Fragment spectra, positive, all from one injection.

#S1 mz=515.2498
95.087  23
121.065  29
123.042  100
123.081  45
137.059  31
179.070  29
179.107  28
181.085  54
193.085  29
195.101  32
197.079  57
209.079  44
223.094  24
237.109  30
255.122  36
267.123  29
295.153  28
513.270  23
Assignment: By mass alone: 95.087 C7H11+. Eluted at 10.6 min.

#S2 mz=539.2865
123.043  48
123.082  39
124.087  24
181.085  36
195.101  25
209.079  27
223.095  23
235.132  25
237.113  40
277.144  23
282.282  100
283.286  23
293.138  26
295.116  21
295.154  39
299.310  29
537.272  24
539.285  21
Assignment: Unassigned. Eluted at 10.6 min.

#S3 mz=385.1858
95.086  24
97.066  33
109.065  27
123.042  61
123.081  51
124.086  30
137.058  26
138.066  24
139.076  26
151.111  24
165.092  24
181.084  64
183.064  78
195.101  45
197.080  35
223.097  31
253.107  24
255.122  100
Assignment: By mass alone: 97.066 C6H9O+, 95.086 C7H11+. Ranked ion formulas (unconfirmed): C20H25N4O4+, score 0.22. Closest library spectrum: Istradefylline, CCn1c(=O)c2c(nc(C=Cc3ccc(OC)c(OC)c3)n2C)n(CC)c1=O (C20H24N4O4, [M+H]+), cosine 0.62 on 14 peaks; too weak to name it. Eluted at 10.6 min.

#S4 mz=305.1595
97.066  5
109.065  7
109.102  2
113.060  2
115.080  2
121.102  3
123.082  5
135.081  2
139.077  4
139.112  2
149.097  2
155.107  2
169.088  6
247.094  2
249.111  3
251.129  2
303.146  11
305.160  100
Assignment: Tentative composition C14H25O7+. This spectrum alone may not be enough to confirm it. (p = 0.64). Eluted at 10.6 min.
Annotated peaks: 97.066 C6H9O+; 109.065 C7H9O+ (C7H16O6 lost); 109.102 C8H13+ (C6H12O7 lost); 113.060 C6H9O2+ (C8H16O5 lost); 121.102 C9H13+ (C5H12O7 lost); 123.082 C8H11O+ (C6H14O6 lost); 135.081 C9H11O+ (C5H14O6 lost); 139.077 C8H11O2+ (C6H14O5 lost); 139.112 C9H15O+ (C5H10O6 lost); 149.097 C10H13O+ (C4H12O6 lost); 155.107 C9H15O2+ (C5H10O5 lost); 169.088 C9H13O3+ (C5H12O4 lost); 251.129 C14H19O4+ (3 H2O lost); 305.160 precursor

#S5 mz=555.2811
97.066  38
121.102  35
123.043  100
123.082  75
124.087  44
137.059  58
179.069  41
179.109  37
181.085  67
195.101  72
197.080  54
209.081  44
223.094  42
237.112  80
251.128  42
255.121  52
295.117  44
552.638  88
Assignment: By mass alone: 121.102 C9H13+. Eluted at 10.7 min.

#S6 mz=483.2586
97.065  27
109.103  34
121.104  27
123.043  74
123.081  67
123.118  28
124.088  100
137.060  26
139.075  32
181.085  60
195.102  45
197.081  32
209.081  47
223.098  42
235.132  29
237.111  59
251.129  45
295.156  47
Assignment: By mass alone: 123.118 C9H15+, 109.103 C8H13+. Ranked ion formulas (unconfirmed): C25H39O9+, score 0.31. Eluted at 10.7 min.

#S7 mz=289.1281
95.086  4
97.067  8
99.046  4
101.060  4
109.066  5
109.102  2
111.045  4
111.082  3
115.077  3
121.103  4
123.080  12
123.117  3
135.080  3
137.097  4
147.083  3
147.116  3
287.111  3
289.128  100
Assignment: Tentative composition C13H21O7+. (p = 0.50). Eluted at 10.8 min.
Annotated peaks: 95.086 C7H11+ (C6H10O7 lost); 99.046 C5H7O2+ (C8H14O5 lost); 101.060 C5H9O2+ (C8H12O5 lost); 109.066 C7H9O+ (C6H12O6 lost); 109.102 C8H13+ (C5H8O7 lost); 111.045 C6H7O2+ (C7H14O5 lost); 111.082 C7H11O+ (C6H10O6 lost); 115.077 C6H11O2+ (C7H10O5 lost); 121.103 C9H13+ (C4H8O7 lost); 123.080 C8H11O+ (C5H10O6 lost); 123.117 C9H15+ (C4H6O7 lost); 135.080 C9H11O+ (C4H10O6 lost); 137.097 C9H13O+ (C4H8O6 lost); 147.116 C11H15+ (C2H6O7 lost); 289.128 precursor

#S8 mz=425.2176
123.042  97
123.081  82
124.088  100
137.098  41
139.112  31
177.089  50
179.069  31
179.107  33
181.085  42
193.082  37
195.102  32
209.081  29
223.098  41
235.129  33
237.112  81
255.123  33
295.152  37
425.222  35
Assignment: By mass alone: 137.098 C9H13O+. Ranked ion formulas (unconfirmed): C23H29N4O4+, score 0.17. Eluted at 10.8 min.

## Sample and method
Species: Homo sapiens
MS platform: maXis
Extract: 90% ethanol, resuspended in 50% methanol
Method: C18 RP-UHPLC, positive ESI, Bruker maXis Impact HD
Material: feces (swab extract)
Data set: feeding study
Keywords: human, fecal, swab wash test
